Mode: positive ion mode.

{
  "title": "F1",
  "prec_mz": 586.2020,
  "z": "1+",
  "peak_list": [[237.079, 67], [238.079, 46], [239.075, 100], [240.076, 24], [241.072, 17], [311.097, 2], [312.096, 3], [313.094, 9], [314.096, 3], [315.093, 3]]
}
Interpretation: Formula candidates: C28H32N3O11+ (score 0.10, explains 93%). Elutes at 14.8 min.

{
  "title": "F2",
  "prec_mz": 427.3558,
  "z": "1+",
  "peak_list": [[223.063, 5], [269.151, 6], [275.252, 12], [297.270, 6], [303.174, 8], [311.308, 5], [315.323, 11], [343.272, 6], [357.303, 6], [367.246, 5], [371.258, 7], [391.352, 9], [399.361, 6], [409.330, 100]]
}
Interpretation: The ion is C29H47O2+. This scan alone may not settle the call. Much of the strong signal is not assigned to this ion. Elutes at 14.8 min.

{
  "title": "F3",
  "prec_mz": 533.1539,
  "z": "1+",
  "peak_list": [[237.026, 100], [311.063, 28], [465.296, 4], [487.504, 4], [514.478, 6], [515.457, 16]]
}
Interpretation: Formula candidates: C28H25N2O9+ (score 0.12, explains 50%). Elutes at 14.9 min.

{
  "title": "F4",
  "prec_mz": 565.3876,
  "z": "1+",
  "peak_list": [[203.179, 21, "C15H23+"], [221.080, 100, "C12H13O4+"], [239.091, 37, "C12H15O5+"], [291.123, 7, "C16H19O5+"], [291.159, 6, "C17H23O4+"], [293.138, 43, "C16H21O5+"], [305.137, 9, "C17H21O5+"], [361.200, 6, "C21H29O5+"], [373.200, 12, "C22H29O5+"], [385.201, 6, "C23H29O5+"], [425.267, 17, "C27H37O4+"], [441.263, 67, "C27H37O5+"], [497.325, 36, "C31H45O5+ (loss of C5H8)"], [565.383, 6, "C36H53O5+ precursor"]]
}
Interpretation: Ion C36H53O5+, likely [M+H]+ of C36H52O5; structure open. Estimated probability 0.81. Elutes at 14.9 min.
Structure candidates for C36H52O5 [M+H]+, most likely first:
CCC(C)C(=O)C12C(=O)C3=C(OC(C)(C)C4OC34)C(CC=C(C)C)(CC(CC=C(C)C)C1(C)CCC=C(C)C)C2=O (in silico) 0.14
none of these 0.86

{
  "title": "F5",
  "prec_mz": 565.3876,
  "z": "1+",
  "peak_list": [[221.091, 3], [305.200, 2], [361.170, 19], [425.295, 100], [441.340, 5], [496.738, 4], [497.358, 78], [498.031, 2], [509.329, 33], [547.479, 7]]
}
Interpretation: Tentative composition C36H53O5+. This scan alone may not settle the call. Much of the strong signal is not assigned to this ion. Elutes at 14.9 min.

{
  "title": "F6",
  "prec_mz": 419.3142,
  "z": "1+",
  "peak_list": [[149.023, 100, "C8H5O3+"]]
}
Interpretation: The ion is C26H43O4+. This scan alone may not settle the call. Estimated probability 0.96. Elutes at 14.9 min.
Structure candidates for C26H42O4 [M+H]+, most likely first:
Diisononyl phthalate, CC(C)CCCCCCOC(=O)c1ccccc1C(=O)OCCCCCCC(C)C 0.27
Octyl decyl phthalate, CCCCCCCCCCOC(=O)c1ccccc1C(=O)OCCCCCCCC 0.05
Dinonyl phthalate, CCCCCCCCCOC(=O)c1ccccc1C(=O)OCCCCCCCCC 0.03
Di(2-nonyl) phthalate, CCCCCCCC(C)OC(=O)c1ccccc1C(=O)OC(C)CCCCCCC 0.03
none of these 0.62

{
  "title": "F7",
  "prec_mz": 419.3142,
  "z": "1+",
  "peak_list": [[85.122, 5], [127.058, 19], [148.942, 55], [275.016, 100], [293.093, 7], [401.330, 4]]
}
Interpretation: Tentative composition C26H43O4+. This scan alone may not settle the call. Much of the strong signal is not assigned to this ion. Elutes at 14.9 min.

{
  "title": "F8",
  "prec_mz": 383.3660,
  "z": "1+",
  "peak_list": [[95.085, 4, "C7H11+"], [109.101, 6, "C8H13+"], [135.117, 11, "C10H15+"], [147.117, 13, "C11H15+"], [149.132, 6, "C11H17+"], [161.132, 13, "C12H17+"], [175.148, 6, "C13H19+"], [189.163, 5, "C14H21+"], [203.179, 6, "C15H23+"], [215.179, 5, "C16H23+"], [243.210, 6, "C18H27+"], [257.226, 5, "C19H29+"], [273.257, 5, "C20H33+"], [383.366, 100, "C28H47+ precursor"]]
}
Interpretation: The ion is C28H47+. Class: Steroids and steroid derivatives. Estimated probability 1.00. Elutes at 14.9 min.
Structure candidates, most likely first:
Campesterol, CC(C)C(C)CCC(C)C1CCC2C3CC=C4CC(O)CCC4(C)C3CCC12C as [M+H-H2O]+ 0.30
6alpha-hydroxycampestanol, CC(C)C(C)CCC(C)C1CCC2C3CC(O)C4CC(O)CCC4(C)C3CCC12C as [M+H-2H2O]+ 0.04
none of these 0.66

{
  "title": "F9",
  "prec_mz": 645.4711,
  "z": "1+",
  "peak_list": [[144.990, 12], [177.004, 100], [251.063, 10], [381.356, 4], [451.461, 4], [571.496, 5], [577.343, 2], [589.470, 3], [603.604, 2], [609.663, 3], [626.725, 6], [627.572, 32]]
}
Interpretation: Tentative composition C39H65O7+. This scan alone may not settle the call. Elutes at 15.0 min.

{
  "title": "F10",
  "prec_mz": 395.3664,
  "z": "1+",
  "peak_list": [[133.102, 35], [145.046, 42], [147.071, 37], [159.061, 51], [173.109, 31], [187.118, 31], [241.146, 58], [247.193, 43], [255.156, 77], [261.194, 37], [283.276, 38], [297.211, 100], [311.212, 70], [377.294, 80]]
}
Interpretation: Tentative composition C29H47+. This scan alone may not settle the call. Much of the strong signal is not assigned to this ion. Elutes at 15.0 min.

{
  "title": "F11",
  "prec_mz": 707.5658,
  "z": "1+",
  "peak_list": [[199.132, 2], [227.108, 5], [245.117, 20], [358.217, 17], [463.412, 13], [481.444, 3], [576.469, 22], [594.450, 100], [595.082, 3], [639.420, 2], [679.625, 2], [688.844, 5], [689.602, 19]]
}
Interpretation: Formula candidates: C38H80N2O7P+ (score 0.08, explains 59%). Elutes at 15.1 min.

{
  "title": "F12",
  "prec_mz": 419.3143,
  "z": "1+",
  "peak_list": [[149.023, 100, "C8H5O3+"], [153.055, 2], [238.967, 3], [390.291, 3], [401.258, 4]]
}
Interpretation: Ion C26H43O4+, likely [M+H]+ of C26H42O4; structure open. Class: Benzene and substituted derivatives. Estimated probability 0.70. Elutes at 15.1 min.
Structure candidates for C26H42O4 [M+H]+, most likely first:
Diisononyl phthalate, CC(C)CCCCCCOC(=O)c1ccccc1C(=O)OCCCCCCC(C)C 0.30
Octyl decyl phthalate, CCCCCCCCCCOC(=O)c1ccccc1C(=O)OCCCCCCCC 0.06
Dinonyl phthalate, CCCCCCCCCOC(=O)c1ccccc1C(=O)OCCCCCCCCC 0.03
Di(2-nonyl) phthalate, CCCCCCCC(C)OC(=O)c1ccccc1C(=O)OC(C)CCCCCCC 0.03
none of these 0.58

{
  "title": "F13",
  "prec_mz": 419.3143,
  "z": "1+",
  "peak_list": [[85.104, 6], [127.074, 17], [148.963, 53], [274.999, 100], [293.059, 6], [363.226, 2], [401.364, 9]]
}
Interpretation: Tentative composition C26H43O4+. This scan alone may not settle the call. Much of the strong signal is not assigned to this ion. Elutes at 15.1 min.

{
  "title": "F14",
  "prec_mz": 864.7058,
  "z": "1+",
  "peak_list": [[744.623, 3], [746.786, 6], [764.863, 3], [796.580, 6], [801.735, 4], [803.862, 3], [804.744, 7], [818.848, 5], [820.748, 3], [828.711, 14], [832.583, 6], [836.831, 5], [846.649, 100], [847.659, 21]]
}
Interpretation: Tentative composition C55H94NO6+. This scan alone may not settle the call. Much of the strong signal is not assigned to this ion. Elutes at 15.1 min.

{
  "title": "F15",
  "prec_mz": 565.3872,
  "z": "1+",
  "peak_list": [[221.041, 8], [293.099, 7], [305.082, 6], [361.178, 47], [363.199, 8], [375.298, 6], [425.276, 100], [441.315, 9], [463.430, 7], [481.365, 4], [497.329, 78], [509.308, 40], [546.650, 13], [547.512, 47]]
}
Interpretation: Tentative composition C36H53O5+. This scan alone may not settle the call. Much of the strong signal is not assigned to this ion. Elutes at 15.2 min.

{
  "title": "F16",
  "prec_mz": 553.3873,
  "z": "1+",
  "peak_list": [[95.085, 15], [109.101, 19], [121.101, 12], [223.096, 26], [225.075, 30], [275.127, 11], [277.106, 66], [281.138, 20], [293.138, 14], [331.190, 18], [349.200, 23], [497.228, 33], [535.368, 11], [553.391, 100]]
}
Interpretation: Low-mass fragments fit 121.101 C9H13+, 109.101 C8H13+, 95.085 C7H11+. Elutes at 15.2 min.

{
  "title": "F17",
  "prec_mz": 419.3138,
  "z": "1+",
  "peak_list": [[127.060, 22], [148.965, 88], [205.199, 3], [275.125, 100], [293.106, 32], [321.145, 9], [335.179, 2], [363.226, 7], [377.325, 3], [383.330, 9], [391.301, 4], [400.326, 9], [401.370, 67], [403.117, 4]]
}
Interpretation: The ion is C26H43O4+. This scan alone may not settle the call. Much of the strong signal is not assigned to this ion. Elutes at 15.3 min.

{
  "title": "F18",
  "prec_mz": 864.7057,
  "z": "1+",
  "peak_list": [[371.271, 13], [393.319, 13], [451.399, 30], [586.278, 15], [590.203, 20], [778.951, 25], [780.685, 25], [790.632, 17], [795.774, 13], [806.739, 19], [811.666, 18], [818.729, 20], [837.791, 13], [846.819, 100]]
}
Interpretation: Tentative composition C55H94NO6+. Much of the strong signal is not assigned to this ion. Elutes at 15.3 min.

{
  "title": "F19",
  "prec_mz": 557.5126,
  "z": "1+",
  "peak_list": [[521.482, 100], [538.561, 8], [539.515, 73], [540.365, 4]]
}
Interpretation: Tentative composition C34H69O5+. This scan alone may not settle the call. Much of the strong signal is not assigned to this ion. Elutes at 15.3 min.

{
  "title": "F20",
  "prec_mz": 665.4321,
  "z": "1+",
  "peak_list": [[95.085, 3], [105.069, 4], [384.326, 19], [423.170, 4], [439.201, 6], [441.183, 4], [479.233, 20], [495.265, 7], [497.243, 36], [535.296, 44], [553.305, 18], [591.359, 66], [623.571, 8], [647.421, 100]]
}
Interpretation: Mass differences fit H2O to 647.421. Formula candidates: C43H57N2O4+ (score 0.08, explains 91%). Elutes at 15.4 min.

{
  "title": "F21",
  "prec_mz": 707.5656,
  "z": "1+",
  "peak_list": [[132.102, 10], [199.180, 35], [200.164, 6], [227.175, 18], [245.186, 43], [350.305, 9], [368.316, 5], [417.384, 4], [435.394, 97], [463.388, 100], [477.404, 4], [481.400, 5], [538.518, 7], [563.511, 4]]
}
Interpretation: Low-mass fragments fit 132.102 C6H14NO2+. Formula candidates: C38H80N2O7P+ (score 0.10, explains 95%). Elutes at 15.4 min.

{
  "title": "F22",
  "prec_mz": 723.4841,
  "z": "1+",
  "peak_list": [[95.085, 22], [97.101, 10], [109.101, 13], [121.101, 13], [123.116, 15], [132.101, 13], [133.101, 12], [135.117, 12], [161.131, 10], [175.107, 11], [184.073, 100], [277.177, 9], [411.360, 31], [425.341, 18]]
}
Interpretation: Low-mass fragments fit 135.117 C10H15+, 133.101 C10H13+, 123.116 C9H15+, 121.101 C9H13+, 109.101 C8H13+, 97.101 C7H13+, 95.085 C7H11+. Elutes at 15.4 min.

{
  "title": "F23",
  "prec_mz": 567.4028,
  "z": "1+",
  "peak_list": [[95.085, 15, "C7H11+"], [97.101, 15, "C7H13+"], [109.101, 17, "C8H13+"], [123.116, 13, "C9H15+"], [125.096, 24, "C8H13O+"], [171.101, 19, "C9H15O3+"], [223.096, 29, "C12H15O4+"], [239.091, 100, "C12H15O5+"], [291.159, 11, "C17H23O4+"], [295.153, 34, "C16H23O5+"], [307.154, 10, "C17H23O5+"], [357.204, 8, "C22H29O4+"], [427.283, 18, "C27H39O4+"], [567.402, 46, "C36H55O5+ precursor"]]
}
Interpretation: Ion C36H55O5+, likely [M+H]+ of C36H54O5; structure open. Class: Prenol lipids. Estimated probability 0.78. Elutes at 15.4 min.

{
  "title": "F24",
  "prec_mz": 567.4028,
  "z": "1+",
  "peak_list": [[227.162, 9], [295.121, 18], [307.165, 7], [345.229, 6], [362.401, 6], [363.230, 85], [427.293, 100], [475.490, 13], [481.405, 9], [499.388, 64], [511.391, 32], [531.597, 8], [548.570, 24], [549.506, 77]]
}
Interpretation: Tentative composition C36H55O5+. This scan alone may not settle the call. Much of the strong signal is not assigned to this ion. Elutes at 15.4 min.

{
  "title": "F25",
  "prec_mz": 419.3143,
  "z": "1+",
  "peak_list": [[149.023, 100, "C8H5O3+"]]
}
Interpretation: Ion C26H43O4+, likely [M+H]+ of C26H42O4; structure open. Class: Benzene and substituted derivatives. Estimated probability 0.77. Elutes at 15.4 min.
Structure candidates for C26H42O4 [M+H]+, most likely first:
Diisononyl phthalate, CC(C)CCCCCCOC(=O)c1ccccc1C(=O)OCCCCCCC(C)C 0.27
Octyl decyl phthalate, CCCCCCCCCCOC(=O)c1ccccc1C(=O)OCCCCCCCC 0.04
Dinonyl phthalate, CCCCCCCCCOC(=O)c1ccccc1C(=O)OCCCCCCCCC 0.03
none of these 0.66

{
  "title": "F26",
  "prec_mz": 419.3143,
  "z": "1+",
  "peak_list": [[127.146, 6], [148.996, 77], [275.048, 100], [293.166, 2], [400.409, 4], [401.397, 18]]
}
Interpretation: Tentative composition C26H43O4+. Much of the strong signal is not assigned to this ion. Elutes at 15.4 min.

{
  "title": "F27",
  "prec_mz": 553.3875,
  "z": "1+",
  "peak_list": [[95.085, 9, "C7H11+"], [109.101, 9, "C8H13+"], [167.034, 11, "C8H7O4+"], [223.096, 55, "C12H15O4+"], [225.075, 100, "C11H13O5+"], [275.127, 25, "C16H19O4+"], [281.138, 89, "C15H21O5+"], [287.091, 16, "C16H15O5+"], [293.138, 30, "C16H21O5+"], [331.190, 41, "C20H27O4+"], [349.200, 54, "C20H29O5+"], [427.283, 15, "C27H39O4+"], [485.325, 26, "C30H45O5+ (loss of C5H8)"], [553.384, 25, "C35H53O5+ precursor"]]
}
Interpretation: Ion C35H53O5+, likely [M+H]+ of C35H52O5; structure open. Class: Prenol lipids. Estimated probability 0.78. Elutes at 15.4 min.

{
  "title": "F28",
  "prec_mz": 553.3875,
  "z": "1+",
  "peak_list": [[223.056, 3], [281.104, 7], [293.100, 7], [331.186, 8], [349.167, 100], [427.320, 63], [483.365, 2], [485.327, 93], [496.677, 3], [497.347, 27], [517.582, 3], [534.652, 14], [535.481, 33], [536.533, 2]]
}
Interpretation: Tentative composition C35H53O5+. Elutes at 15.4 min.

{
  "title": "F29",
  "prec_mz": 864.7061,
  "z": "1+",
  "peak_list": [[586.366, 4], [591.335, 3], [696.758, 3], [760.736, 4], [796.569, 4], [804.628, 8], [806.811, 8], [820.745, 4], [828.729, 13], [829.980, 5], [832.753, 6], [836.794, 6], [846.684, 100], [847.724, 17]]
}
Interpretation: Tentative composition C55H94NO6+. Elutes at 15.5 min.

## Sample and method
Source given for the study: soil microbial community
Acquired on: LTQ Orbitrap Velos Pro
Sample: time: 10 min after wet-up; treatment: rewetting with water to 19% gravimetric water; material: arid grassland soil; method: LC-MS/MS positive mode, reversed-phase lipidomics
Study: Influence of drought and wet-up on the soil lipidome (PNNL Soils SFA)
Keywords: soil lipidomics, drought, wet-up
Repository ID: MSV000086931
